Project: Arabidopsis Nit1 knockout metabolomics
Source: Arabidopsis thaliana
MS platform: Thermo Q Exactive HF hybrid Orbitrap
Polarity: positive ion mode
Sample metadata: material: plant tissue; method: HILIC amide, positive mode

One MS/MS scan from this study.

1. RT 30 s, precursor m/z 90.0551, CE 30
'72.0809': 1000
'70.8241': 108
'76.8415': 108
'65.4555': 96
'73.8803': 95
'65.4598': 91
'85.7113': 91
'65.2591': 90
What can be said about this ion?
Best ion formula, uncertain: C3H8NO2+. A better scan would help confirm this. Much of the strong signal is not assigned to this ion.
